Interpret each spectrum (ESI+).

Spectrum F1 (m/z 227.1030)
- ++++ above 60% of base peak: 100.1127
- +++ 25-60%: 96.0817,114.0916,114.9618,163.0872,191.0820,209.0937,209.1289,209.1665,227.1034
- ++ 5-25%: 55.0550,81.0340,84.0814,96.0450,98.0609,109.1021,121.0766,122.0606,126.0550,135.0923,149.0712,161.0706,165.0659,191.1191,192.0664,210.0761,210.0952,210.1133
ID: Neutral losses: H2O to 209.0937, 2 H2O to 191.0820, CH2O2 + H2O to 163.0872. Fragments: 209.0937 C10H13N2O3+, 191.0820 C10H11N2O2+, 114.0916 C6H12NO+, 96.0817 C6H10N+. Ion formula C10H15N2O4+; adduct and structure open. Eluted at 0.2 min.

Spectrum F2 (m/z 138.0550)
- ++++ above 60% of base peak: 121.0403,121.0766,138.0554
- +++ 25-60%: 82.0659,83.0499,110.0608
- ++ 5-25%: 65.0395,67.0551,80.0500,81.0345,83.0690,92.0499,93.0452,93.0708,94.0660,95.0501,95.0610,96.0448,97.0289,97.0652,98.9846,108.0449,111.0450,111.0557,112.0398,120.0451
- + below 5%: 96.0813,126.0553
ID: Neutral losses: H2O to 120.0451, CO to 110.0608, HNCO to 95.0501. Main product ions: 110.0608 C6H8NO+, 83.0499 C5H7O+, 82.0659 C5H8N+. Tentative composition C7H8NO2+. Eluted at 0.1 min.

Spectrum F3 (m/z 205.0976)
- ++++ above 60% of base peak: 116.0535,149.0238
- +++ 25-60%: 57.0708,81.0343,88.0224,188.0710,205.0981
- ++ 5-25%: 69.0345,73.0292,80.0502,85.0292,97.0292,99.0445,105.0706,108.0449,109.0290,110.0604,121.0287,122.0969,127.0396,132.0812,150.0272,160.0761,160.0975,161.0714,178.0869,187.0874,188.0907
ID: Neutral losses: NH3 to 188.0710, H2O to 187.0874, CH3NO to 160.0761. Assigned ions: 188.0710 C11H10NO2+, 81.0343 C5H5O+. Tentative composition C11H13N2O2+. Eluted at 0.3 min.

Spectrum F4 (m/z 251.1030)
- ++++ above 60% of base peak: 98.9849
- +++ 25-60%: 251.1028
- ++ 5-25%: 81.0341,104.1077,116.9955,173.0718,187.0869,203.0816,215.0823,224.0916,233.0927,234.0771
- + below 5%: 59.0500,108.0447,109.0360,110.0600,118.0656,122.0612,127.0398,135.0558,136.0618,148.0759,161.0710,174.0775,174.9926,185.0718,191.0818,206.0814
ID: Neutral losses: H2O to 233.0927, HCN to 224.0916, 2 H2O to 215.0823, CH2O2 + H2O to 187.0869. Peaks explained: 233.0927 C12H13N2O3+, 215.0823 C12H11N2O2+, 187.0869 C11H11N2O+, 173.0718 C10H9N2O+. Tentative composition C12H15N2O4+. Eluted at 0.1 min.

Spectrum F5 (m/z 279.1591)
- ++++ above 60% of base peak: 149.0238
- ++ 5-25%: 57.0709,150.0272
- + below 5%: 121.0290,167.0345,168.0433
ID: Main product ions: 149.0238 C8H5O3+, 57.0709 C4H9+. Ion C16H23O4+, likely [M+H]+ of C16H22O4; structure open. Likely class: Benzene and substituted derivatives. Eluted at 0.0 min.
Possible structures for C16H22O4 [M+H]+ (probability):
  Dibutyl phthalate, CCCCOC(=O)c1ccccc1C(=O)OCCCC (0.30)
  Diisobutyl phthalate, CC(C)COC(=O)c1ccccc1C(=O)OCC(C)C (0.11)
  not listed (0.59)

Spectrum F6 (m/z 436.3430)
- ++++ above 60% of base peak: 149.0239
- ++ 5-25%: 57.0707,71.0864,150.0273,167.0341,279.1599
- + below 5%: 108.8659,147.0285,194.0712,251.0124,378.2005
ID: Fragments: 149.0239 C8H5O3+, 71.0864 C5H11+. Ion C26H46NO4+, likely [M+NH4]+ of C26H42O4; structure open. Likely class: Benzene and substituted derivatives. Eluted at 0.1 min.
Possible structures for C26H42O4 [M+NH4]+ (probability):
  Dinonyl phthalate, CCCCCCCCCOC(=O)c1ccccc1C(=O)OCCCCCCCCC (0.11)
  Octyl decyl phthalate, CCCCCCCCCCOC(=O)c1ccccc1C(=O)OCCCCCCCC (0.05)
  1-O-heptyl 2-O-undecyl benzene-1,2-dicarboxylate, CCCCCCCCCCCOC(=O)c1ccccc1C(=O)OCCCCCCC (0.04)
  bis(2-ethylheptyl) benzene-1,2-dicarboxylate, CCCCCC(CC)COC(=O)c1ccccc1C(=O)OCC(CC)CCCCC (0.03)
  not listed (0.77)

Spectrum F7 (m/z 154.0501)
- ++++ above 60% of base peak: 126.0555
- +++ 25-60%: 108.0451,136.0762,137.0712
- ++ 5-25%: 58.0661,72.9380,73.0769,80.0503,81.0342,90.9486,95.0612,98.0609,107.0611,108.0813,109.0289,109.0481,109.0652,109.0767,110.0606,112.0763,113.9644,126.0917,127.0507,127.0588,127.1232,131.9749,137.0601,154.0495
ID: Neutral losses: CO to 126.0555, CO2 to 110.0606, CH2O2 to 108.0451, C2H2O3 to 80.0503. Fragment formulas: 126.0555 C6H8NO2+, 108.0451 C6H6NO+, 98.0609 C5H8NO+, 80.0503 C5H6N+. Ion C7H8NO3+, likely [M+H]+ of C7H7NO3; structure open. Eluted at 0.2 min.

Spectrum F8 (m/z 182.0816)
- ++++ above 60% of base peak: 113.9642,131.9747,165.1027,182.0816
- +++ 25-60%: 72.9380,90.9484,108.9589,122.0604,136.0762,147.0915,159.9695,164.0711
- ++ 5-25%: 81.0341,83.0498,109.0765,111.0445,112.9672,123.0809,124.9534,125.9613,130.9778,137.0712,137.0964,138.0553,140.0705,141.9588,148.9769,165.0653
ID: Neutral losses: H2O to 164.0711, CH2O2 to 136.0762, C2H4O2 to 122.0604. Tentative composition C9H12NO3+. Much of the strong signal is not assigned to this ion. Eluted at 0.2 min.

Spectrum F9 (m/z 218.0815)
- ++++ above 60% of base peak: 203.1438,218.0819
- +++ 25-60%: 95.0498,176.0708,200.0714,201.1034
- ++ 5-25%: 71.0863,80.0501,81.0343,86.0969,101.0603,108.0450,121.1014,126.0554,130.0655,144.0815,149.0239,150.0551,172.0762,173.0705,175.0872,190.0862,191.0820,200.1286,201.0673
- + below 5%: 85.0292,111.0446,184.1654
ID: Neutral losses: H2O to 200.0714, C2H2O to 176.0708, CH2O2 to 172.0762, C2H2O3 to 144.0815. Fragments: 200.0714 C12H10NO2+, 176.0708 C10H10NO2+, 172.0762 C11H10NO+, 95.0498 C6H7O+. Tentative composition C12H12NO3+. Eluted at 0.1 min.

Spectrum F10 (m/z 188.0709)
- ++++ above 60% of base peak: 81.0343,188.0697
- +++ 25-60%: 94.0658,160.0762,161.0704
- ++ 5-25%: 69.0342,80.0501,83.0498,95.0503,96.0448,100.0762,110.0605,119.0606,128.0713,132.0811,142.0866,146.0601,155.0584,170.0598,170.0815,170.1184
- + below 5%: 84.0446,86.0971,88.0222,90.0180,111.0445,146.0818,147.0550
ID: Neutral losses: CO to 160.0762. Formula candidates: C11H10NO2+ (61% of fragment height). Assuming C11H10NO2+: assigned ions: 160.0762 C10H10NO+, 146.0601 C9H8NO+, 132.0811 C9H10N+, 95.0503 C6H7O+, 81.0343 C5H5O+, 69.0342 C4H5O+. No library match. Eluted at 0.1 min.

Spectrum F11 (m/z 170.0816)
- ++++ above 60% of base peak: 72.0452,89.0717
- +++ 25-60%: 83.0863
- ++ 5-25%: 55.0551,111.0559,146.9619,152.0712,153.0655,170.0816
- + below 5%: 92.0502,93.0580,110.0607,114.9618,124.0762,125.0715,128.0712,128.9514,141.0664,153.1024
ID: Peaks explained: 152.0712 C8H10NO2+, 128.0712 C6H10NO2+, 124.0762 C7H10NO+, 83.0863 C6H11+, 72.0452 C3H6NO+, 55.0551 C4H7+. Tentative composition C8H12NO3+. Eluted at 0.3 min.

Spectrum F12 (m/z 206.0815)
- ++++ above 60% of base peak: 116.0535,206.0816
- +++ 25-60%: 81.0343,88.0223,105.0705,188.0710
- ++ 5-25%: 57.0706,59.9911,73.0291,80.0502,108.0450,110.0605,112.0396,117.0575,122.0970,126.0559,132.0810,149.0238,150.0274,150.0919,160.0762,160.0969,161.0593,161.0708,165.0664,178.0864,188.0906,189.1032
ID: Neutral losses: H2O to 188.0710, CO to 178.0864, CH2O2 to 160.0762, C2H2O3 to 132.0810. Fragments: 188.0710 C11H10NO2+, 160.0762 C10H10NO+, 105.0705 C8H9+, 81.0343 C5H5O+. Ion formula C11H12NO3+; adduct and structure open. Eluted at 0.1 min.

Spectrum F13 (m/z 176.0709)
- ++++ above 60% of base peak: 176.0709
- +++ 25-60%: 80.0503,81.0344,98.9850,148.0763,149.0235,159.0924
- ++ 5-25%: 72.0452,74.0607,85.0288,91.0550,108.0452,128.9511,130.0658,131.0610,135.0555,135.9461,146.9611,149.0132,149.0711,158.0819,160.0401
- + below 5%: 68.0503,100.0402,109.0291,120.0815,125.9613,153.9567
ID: Neutral losses: CO to 148.0763, CH2O2 to 130.0658. Tentative composition C10H10NO2+. This scan alone may not settle the call. Eluted at 0.1 min.

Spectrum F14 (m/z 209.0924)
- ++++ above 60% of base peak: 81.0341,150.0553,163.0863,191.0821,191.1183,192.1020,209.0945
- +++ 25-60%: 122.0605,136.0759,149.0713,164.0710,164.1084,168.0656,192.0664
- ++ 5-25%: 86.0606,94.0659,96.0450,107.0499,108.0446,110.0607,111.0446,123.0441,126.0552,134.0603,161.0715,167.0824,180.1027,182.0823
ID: Neutral losses: H2O to 191.0821, CH3NO to 164.0710, CH2O2 to 163.0863, C2H4O2 to 149.0713. Fragment formulas: 191.0821 C10H11N2O2+, 150.0553 C8H8NO2+. [M+H-H2O]+ of C10H14N2O4, probably 5-amino-2-(furan-2-ylmethylamino)-5-oxopentanoic acid, NC(=O)CCC(NCc1ccco1)C(=O)O. Eluted at 0.2 min.
Possible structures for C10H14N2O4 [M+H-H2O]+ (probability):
  5-amino-2-(furan-2-ylmethylamino)-5-oxopentanoic acid, NC(=O)CCC(NCc1ccco1)C(=O)O (0.75)
  not listed (0.25)

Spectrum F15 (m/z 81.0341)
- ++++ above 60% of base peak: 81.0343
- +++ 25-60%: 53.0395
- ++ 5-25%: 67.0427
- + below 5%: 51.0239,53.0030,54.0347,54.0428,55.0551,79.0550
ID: Neutral losses: CO to 53.0395. Tentative composition C5H5O+. Eluted at 0.1 min.

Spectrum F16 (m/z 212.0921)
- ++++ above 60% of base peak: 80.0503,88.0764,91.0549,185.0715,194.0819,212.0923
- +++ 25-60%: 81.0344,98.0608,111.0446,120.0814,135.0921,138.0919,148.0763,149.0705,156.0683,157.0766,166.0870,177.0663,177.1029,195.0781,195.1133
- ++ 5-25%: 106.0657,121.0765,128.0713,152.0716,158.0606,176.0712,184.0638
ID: Neutral losses: H2O to 194.0819, CH2O2 to 166.0870, CH2O2 + H2O to 148.0763, C5H8O4 to 80.0503. Fragments with one fitting formula: 91.0549 C7H7+, 88.0764 C4H10NO+, 80.0503 C5H6N+. Formula candidates: C10H14NO4+ (59% of fragment height). Top candidate: [M+H]+ of C10H13NO4. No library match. Eluted at 0.1 min.

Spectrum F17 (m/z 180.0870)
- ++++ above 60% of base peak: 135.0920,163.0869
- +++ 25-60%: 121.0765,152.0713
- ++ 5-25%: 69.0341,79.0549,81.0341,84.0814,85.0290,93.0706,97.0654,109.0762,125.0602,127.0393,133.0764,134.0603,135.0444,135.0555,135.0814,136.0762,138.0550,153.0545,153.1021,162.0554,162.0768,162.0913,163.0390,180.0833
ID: Fragments: 85.0290 C4H5O2+, 69.0341 C4H5O+. Tentative composition C6H14NO5+. Much of the strong signal is not assigned to this ion. Eluted at 0.1 min.

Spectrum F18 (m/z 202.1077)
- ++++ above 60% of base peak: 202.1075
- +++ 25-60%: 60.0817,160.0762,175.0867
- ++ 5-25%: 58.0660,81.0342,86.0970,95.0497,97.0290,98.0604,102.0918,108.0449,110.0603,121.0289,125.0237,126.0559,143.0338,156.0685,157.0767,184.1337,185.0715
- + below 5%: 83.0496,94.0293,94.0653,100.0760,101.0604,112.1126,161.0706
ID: Neutral losses: C3H9N to 143.0338. Fragments: 125.0237 C6H5O3+, 97.0290 C5H5O2+, 81.0342 C5H5O+, 60.0817 C3H10N+. Tentative composition C9H16NO4+. Eluted at 0.1 min.

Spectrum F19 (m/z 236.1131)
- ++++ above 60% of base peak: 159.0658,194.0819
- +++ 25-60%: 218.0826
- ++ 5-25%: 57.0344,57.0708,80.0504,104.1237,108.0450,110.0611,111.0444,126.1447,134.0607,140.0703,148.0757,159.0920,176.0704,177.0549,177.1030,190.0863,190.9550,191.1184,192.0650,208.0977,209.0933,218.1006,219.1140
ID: Main product ions: 159.0658 C7H11O4+, 111.0444 C6H7O2+. Ion formula C9H18NO6+; adduct and structure open. Eluted at 0.1 min.

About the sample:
Source: Cyrtopodium glutiniferum
MS platform: Q Exactive Plus
Preparation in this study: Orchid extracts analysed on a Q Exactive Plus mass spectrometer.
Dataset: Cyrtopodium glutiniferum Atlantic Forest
